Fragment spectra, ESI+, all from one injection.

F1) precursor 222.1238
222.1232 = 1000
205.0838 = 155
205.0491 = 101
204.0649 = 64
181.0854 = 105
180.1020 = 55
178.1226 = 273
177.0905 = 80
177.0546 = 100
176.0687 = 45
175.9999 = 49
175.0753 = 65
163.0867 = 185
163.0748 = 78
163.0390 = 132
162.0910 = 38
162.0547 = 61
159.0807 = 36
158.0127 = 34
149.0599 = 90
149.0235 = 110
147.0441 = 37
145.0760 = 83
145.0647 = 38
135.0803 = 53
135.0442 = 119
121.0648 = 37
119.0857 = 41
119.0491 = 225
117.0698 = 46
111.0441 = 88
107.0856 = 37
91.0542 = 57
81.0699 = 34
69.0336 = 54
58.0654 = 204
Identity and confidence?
Low-mass fragments fit 145.0760 C9H9N2+, 135.0803 C9H11O+, 121.0648 C8H9O+, 119.0857 C9H11+, 117.0698 C9H9+, 111.0441 C6H7O2+, 107.0856 C8H11+, 91.0542 C7H7+, 81.0699 C6H9+, 69.0336 C4H5O+, 58.0654 C3H8N+. Often a marker: 91.0542 (benzyl or tropylium); isomers are possible. Tentative formulas, best first: C11H16N3O2+ (score 0.31, explains 72%). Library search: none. It comes off at 2.8 min.

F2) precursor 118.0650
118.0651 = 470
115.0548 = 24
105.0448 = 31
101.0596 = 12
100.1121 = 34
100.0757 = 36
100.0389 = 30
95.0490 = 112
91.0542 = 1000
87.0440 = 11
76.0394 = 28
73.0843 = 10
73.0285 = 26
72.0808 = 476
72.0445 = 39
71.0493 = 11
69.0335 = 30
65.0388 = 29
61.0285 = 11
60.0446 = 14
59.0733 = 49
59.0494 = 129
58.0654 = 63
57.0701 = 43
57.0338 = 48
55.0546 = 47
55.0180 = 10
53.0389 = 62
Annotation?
Tentative composition C8H8N+. Likely class: Benzene and substituted derivatives. (p = 0.75). It comes off at 1.5 min.
Annotated peaks: 53.0389 = C4H5+ (C4H3N lost) | 91.0542 = C7H7+ (HCN lost) | 118.0651 = C8H8N+ precursor

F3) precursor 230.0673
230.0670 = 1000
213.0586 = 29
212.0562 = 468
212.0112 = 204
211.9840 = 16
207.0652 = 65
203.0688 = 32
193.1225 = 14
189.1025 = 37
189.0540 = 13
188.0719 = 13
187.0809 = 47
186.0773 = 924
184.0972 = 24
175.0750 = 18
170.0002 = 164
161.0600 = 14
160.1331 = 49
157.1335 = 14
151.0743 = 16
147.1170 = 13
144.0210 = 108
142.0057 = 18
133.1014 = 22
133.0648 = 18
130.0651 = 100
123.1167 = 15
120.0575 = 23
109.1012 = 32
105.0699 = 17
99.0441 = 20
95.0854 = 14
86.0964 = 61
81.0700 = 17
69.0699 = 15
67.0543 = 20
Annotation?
Tentative composition C10H8N5O2+. (p = 0.69). It comes off at 3.0 min.
Chance of each structure for C10H7N5O2 [M+H]+: 0.38 Fusatinic acid, O=C(O)c1ccn(-c2ncnc3nc[nH]c23)c1 | 0.62 other
Annotated peaks: 186.0773 = C9H8N5+ (CO2 lost) | 212.0562 = C10H6N5O+ (H2O lost) | 230.0670 = C10H8N5O2+ precursor

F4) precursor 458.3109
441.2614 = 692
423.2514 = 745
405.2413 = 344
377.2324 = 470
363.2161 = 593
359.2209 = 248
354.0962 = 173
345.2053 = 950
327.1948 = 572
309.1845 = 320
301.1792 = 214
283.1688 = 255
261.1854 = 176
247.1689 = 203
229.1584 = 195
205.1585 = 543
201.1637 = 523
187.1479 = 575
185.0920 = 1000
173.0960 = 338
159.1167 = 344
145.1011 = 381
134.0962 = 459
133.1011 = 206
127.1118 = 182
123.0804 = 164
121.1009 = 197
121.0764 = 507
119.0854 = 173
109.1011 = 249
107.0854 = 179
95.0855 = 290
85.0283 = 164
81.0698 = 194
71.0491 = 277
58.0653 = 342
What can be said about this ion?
Tentative composition C24H44NO7+. This ion alone may not settle the call. (p = 0.71). It comes off at 4.3 min.
Annotated peaks: 58.0653 = C3H8N+ | 71.0491 = C4H7O+ | 81.0698 = C6H9+ | 85.0283 = C4H5O2+ | 95.0855 = C7H11+ | 107.0854 = C8H11+ | 109.1011 = C8H13+ | 119.0854 = C9H11+ | 127.1118 = C8H15O+ | 133.1011 = C10H13+ | 134.0962 = C9H12N+ | 145.1011 = C11H13+ | 159.1167 = C12H15+ | 173.0960 = C12H13O+ | 187.1479 = C14H19+ | 201.1637 = C15H21+ | 205.1585 = C14H21O+ | 229.1584 = C16H21O+ | 247.1689 = C16H23O2+ | 327.1948 = C21H27O3+ | 345.2053 = C21H29O4+ | 359.2209 = C22H31O4+ (C2H13NO3 lost) | 363.2161 = C21H31O5+ (C3H13NO2 lost) | 377.2324 = C22H33O5+ (C2H11NO2 lost)

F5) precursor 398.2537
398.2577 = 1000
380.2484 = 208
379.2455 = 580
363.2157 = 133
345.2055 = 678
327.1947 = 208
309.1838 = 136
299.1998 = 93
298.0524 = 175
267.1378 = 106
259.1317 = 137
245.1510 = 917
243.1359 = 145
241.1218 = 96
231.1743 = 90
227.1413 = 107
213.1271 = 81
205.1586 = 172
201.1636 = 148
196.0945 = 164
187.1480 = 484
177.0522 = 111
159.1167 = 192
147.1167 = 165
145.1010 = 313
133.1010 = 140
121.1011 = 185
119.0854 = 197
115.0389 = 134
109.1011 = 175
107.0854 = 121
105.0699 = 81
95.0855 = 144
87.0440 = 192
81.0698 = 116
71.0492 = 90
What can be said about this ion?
Likely formula C21H32O6 ([M+NH4]+, ion C21H36NO6+). (p = 0.78). It comes off at 4.4 min.
Annotated peaks: 71.0492 = C4H7O+ | 81.0698 = C6H9+ | 87.0440 = C4H7O2+ | 95.0855 = C7H11+ | 105.0699 = C8H9+ | 107.0854 = C8H11+ | 109.1011 = C8H13+ | 115.0389 = C5H7O3+ | 119.0854 = C9H11+ | 133.1010 = C10H13+ | 145.1010 = C11H13+ | 147.1167 = C11H15+ | 159.1167 = C12H15+ | 187.1480 = C14H19+ | 201.1636 = C15H21+ | 205.1586 = C14H21O+ | 213.1271 = C15H17O+ | 231.1743 = C16H23O+ | 267.1378 = C18H19O2+ | 299.1998 = C20H27O2+ (CH9NO4 lost) | 309.1838 = C21H25O2+ (H11NO4 lost) | 327.1947 = C21H27O3+ (H9NO3 lost) | 345.2055 = C21H29O4+ (2 H2O + NH3 lost) | 363.2157 = C21H31O5+ (H2O + NH3 lost) | 398.2577 = C21H36NO6+ precursor

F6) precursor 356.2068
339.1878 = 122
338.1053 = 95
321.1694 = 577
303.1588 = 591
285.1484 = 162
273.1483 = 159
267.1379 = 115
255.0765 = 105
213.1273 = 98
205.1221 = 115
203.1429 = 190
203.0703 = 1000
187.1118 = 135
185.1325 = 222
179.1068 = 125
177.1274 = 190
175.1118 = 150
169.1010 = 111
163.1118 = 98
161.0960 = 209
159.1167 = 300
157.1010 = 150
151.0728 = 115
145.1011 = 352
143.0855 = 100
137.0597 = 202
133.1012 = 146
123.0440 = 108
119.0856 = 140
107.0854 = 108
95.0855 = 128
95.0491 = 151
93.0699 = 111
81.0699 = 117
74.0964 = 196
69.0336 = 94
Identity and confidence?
Likely formula C18H26O6 ([M+NH4]+, ion C18H30NO6+). This scan alone may not settle the call. (p = 0.84). It comes off at 4.3 min.
Annotated peaks: 69.0336 = C4H5O+ | 81.0699 = C6H9+ | 93.0699 = C7H9+ | 95.0491 = C6H7O+ | 95.0855 = C7H11+ | 107.0854 = C8H11+ | 119.0856 = C9H11+ | 123.0440 = C7H7O2+ | 133.1012 = C10H13+ | 137.0597 = C8H9O2+ | 143.0855 = C11H11+ | 145.1011 = C11H13+ | 157.1010 = C12H13+ | 159.1167 = C12H15+ | 161.0960 = C11H13O+ | 163.1118 = C11H15O+ | 169.1010 = C13H13+ | 175.1118 = C12H15O+ | 177.1274 = C12H17O+ | 179.1068 = C11H15O2+ | 185.1325 = C14H17+ | 187.1118 = C13H15O+ | 203.1429 = C14H19O+ | 205.1221 = C13H17O2+ | 213.1273 = C15H17O+ | 267.1379 = C18H19O2+ (H11NO4 lost) | 273.1483 = C17H21O3+ (CH9NO3 lost) | 285.1484 = C18H21O3+ (H9NO3 lost) | 303.1588 = C18H23O4+ (2 H2O + NH3 lost) | 321.1694 = C18H25O5+ (H2O + NH3 lost)

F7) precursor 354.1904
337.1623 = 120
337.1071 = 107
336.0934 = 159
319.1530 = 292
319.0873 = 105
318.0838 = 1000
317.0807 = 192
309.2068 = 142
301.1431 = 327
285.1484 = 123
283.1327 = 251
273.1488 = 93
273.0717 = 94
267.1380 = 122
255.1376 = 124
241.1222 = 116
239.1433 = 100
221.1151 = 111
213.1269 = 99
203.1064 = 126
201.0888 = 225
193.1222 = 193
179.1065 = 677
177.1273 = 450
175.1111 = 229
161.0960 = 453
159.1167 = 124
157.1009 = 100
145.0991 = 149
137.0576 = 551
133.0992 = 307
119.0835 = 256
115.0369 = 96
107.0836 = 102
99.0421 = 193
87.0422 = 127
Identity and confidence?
Composition C18H28NO6+; not identified further. This scan alone may not settle the call. It comes off at 4.3 min.

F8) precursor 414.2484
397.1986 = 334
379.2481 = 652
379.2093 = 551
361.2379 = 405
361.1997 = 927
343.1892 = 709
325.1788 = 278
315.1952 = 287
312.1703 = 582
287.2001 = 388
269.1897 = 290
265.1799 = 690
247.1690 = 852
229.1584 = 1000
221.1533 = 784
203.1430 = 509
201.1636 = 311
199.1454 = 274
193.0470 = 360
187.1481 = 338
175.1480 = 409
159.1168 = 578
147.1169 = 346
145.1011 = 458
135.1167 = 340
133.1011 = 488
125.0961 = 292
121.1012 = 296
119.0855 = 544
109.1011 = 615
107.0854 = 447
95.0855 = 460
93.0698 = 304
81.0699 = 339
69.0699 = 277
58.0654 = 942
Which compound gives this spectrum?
Composition C21H36NO7+; not identified further. (p = 0.97). It comes off at 5.0 min.
Annotated peaks: 69.0699 = C5H9+ | 81.0699 = C6H9+ | 93.0698 = C7H9+ | 95.0855 = C7H11+ | 107.0854 = C8H11+ | 109.1011 = C8H13+ | 119.0855 = C9H11+ | 125.0961 = C8H13O+ | 133.1011 = C10H13+ | 135.1167 = C10H15+ | 145.1011 = C11H13+ | 147.1169 = C11H15+ | 159.1168 = C12H15+ | 175.1480 = C13H19+ | 187.1481 = C14H19+ | 201.1636 = C15H21+ | 203.1430 = C14H19O+ | 221.1533 = C14H21O2+ | 247.1690 = C16H23O2+ | 265.1799 = C16H25O3+ | 269.1897 = C19H25O+ | 287.2001 = C19H27O2+ | 315.1952 = C20H27O3+ (CH9NO4 lost) | 325.1788 = C21H25O3+ (H11NO4 lost) | 343.1892 = C21H27O4+ (H9NO3 lost) | 361.1997 = C21H29O5+ (2 H2O + NH3 lost)

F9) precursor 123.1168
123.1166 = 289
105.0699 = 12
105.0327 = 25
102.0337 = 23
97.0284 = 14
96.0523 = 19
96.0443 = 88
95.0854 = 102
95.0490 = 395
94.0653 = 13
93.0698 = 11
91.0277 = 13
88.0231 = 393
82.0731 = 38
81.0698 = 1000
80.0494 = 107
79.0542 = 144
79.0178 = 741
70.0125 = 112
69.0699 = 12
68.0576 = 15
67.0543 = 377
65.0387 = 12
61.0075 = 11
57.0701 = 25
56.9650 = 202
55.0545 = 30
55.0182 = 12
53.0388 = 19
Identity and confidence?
Composition C9H15+; not identified further. It comes off at 2.7 min.

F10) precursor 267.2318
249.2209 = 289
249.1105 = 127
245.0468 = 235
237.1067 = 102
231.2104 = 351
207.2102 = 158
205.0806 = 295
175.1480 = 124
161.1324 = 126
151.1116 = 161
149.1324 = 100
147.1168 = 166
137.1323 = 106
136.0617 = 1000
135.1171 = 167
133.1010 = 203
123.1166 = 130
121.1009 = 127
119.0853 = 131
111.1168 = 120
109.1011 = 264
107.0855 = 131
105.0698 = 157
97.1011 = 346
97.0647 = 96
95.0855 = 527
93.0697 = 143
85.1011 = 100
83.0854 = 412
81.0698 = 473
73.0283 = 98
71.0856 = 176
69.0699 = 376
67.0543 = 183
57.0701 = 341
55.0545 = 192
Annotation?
Composition C17H31O2+; not identified further. (p = 1.00). It comes off at 2.0 min.
Annotated peaks: 55.0545 = C4H7+ | 57.0701 = C4H9+ | 67.0543 = C5H7+ | 69.0699 = C5H9+ | 71.0856 = C5H11+ | 73.0283 = C3H5O2+ | 81.0698 = C6H9+ | 83.0854 = C6H11+ | 85.1011 = C6H13+ | 93.0697 = C7H9+ | 95.0855 = C7H11+ | 97.0647 = C6H9O+ | 97.1011 = C7H13+ | 105.0698 = C8H9+ | 107.0855 = C8H11+ | 109.1011 = C8H13+ | 111.1168 = C8H15+ | 119.0853 = C9H11+ | 123.1166 = C9H15+ | 133.1010 = C10H13+ | 135.1171 = C10H15+ | 137.1323 = C10H17+ | 149.1324 = C11H17+ | 151.1116 = C10H15O+ | 207.2102 = C15H27+ (C2H4O2 lost) | 231.2104 = C17H27+ (2 H2O lost) | 249.2209 = C17H29O+ (H2O lost)

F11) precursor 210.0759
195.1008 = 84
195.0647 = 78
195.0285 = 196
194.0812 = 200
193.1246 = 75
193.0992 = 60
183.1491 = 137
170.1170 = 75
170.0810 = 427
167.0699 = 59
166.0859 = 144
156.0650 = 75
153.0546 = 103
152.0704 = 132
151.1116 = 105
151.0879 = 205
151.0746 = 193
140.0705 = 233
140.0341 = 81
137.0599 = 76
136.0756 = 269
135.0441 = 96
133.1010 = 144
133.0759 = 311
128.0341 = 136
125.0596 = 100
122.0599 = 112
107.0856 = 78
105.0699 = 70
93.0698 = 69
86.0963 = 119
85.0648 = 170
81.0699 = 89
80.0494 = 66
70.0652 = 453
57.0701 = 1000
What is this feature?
Tentative composition C10H12NO4+. (p = 0.65). It comes off at 2.5 min.
Annotated peaks: 57.0701 = C4H9+ | 70.0652 = C4H8N+ | 80.0494 = C5H6N+ | 81.0699 = C6H9+ | 85.0648 = C5H9O+ | 93.0698 = C7H9+ | 105.0699 = C8H9+ | 107.0856 = C8H11+ | 122.0599 = C7H8NO+ (C3H4O3 lost) | 125.0596 = C7H9O2+ (C3H3NO2 lost) | 128.0341 = C5H6NO3+ (C5H6O lost) | 135.0441 = C8H7O2+ (C2H5NO2 lost) | 136.0756 = C8H10NO+ (C2H2O3 lost) | 137.0599 = C8H9O2+ (C2H3NO2 lost) | 140.0341 = C6H6NO3+ (C4H6O lost) | 140.0705 = C7H10NO2+ (C3H2O2 lost) | 151.0746 = C9H11O2+ (CHNO2 lost) | 152.0704 = C8H10NO2+ (C2H2O2 lost) | 153.0546 = C8H9O3+ (C2H3NO lost) | 156.0650 = C7H10NO3+ (C3H2O lost) | 166.0859 = C9H12NO2+ (CO2 lost) | 167.0699 = C9H11O3+ (HNCO lost)

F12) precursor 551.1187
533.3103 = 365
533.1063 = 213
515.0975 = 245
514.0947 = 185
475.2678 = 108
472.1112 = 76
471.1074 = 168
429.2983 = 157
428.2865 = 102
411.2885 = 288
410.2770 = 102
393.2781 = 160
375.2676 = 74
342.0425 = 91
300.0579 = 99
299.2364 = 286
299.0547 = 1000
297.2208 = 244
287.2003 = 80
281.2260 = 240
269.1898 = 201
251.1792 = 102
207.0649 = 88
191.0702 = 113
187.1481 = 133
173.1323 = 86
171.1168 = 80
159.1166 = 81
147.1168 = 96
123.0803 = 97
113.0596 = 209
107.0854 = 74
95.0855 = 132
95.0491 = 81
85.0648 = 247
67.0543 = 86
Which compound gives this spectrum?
Composition C28H23O12+; not identified further. This scan alone may not settle the call. It comes off at 4.9 min.

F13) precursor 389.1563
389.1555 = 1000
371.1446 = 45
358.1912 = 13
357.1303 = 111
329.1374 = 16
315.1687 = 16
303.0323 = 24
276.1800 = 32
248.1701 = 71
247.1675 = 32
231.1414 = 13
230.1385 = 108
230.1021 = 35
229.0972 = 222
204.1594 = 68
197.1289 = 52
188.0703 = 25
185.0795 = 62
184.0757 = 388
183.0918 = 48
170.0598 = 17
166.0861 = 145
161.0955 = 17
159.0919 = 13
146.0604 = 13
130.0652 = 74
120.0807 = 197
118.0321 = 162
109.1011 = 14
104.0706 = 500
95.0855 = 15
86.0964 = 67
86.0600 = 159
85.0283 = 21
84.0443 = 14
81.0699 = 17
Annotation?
Losses from the precursor: CH4O to 357.1303. Low-mass fragments fit 130.0652 C9H8N+, 120.0807 C8H10N+, 104.0706 C4H10NO2+, 86.0964 C5H12N+, 86.0600 C4H8NO+. Often a marker: 120.0807 (phenylalanine immonium); isomers are possible. Tentative formulas, best first: C16H25N2O9+ (score 0.17, explains 81%). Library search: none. It comes off at 4.1 min.

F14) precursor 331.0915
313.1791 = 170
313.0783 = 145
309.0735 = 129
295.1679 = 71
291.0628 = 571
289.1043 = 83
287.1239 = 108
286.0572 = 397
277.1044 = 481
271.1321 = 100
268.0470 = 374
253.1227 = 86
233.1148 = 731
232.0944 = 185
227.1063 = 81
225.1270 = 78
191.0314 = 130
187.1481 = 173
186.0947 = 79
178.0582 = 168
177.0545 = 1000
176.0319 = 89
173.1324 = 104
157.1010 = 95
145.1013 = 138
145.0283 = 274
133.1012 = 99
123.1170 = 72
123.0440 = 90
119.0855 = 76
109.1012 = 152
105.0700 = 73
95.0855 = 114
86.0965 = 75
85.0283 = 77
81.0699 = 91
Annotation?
Losses from the precursor: H3PO4 to 233.1148. Low-mass fragments fit 145.1013 C11H13+, 133.1012 C10H13+, 123.1170 C9H15+, 123.0440 C7H7O2+, 119.0855 C9H11+, 109.1012 C8H13+, 105.0700 C8H9+, 95.0855 C7H11+, 86.0965 C5H12N+, 85.0283 C4H5O2+, 81.0699 C6H9+. Tentative formulas, best first: C12H21NaO7P+ (score 0.23, explains 63%). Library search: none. It comes off at 4.0 min.

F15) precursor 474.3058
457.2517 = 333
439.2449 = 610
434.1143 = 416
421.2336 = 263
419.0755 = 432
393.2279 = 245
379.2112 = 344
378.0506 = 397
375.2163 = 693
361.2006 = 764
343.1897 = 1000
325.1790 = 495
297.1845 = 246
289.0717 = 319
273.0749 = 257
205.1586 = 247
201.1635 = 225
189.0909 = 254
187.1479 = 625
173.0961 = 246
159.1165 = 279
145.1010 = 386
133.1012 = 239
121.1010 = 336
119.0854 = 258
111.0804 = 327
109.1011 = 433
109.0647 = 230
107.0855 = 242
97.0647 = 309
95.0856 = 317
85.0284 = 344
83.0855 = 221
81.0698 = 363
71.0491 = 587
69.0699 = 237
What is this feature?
Tentative composition C24H44NO8+. This spectrum alone may not be enough to confirm it. (p = 0.58). It comes off at 4.2 min.
Annotated peaks: 69.0699 = C5H9+ | 71.0491 = C4H7O+ | 81.0698 = C6H9+ | 83.0855 = C6H11+ | 85.0284 = C4H5O2+ | 95.0856 = C7H11+ | 97.0647 = C6H9O+ | 107.0855 = C8H11+ | 109.0647 = C7H9O+ | 109.1011 = C8H13+ | 111.0804 = C7H11O+ | 119.0854 = C9H11+ | 133.1012 = C10H13+ | 145.1010 = C11H13+ | 159.1165 = C12H15+ | 173.0961 = C12H13O+ | 187.1479 = C14H19+ | 189.0909 = C12H13O2+ | 201.1635 = C15H21+ | 205.1586 = C14H21O+ | 343.1897 = C21H27O4+ | 361.2006 = C21H29O5+ | 375.2163 = C22H31O5+ (C2H13NO3 lost) | 379.2112 = C21H31O6+ (C3H13NO2 lost) | 393.2279 = C22H33O6+ (C2H11NO2 lost)

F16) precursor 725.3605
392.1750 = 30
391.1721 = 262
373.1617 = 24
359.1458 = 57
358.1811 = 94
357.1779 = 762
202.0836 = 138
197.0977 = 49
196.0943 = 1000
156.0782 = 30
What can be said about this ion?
Tentative composition C33H57O17+. This ion alone may not settle the call. (p = 0.67). It comes off at 4.4 min.

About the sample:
Sample origin: Alternaria
Acquired on: Q Exactive
Preparation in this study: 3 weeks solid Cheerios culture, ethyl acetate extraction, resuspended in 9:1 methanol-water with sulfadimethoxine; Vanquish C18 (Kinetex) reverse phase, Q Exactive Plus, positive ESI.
This injection: method: C18 reverse phase, positive ESI, Q Exactive; material: fungal culture extract; extract: ethyl acetate; time: 3 weeks
Data set: Chemical and Genetic Fungal Diversity
MassIVE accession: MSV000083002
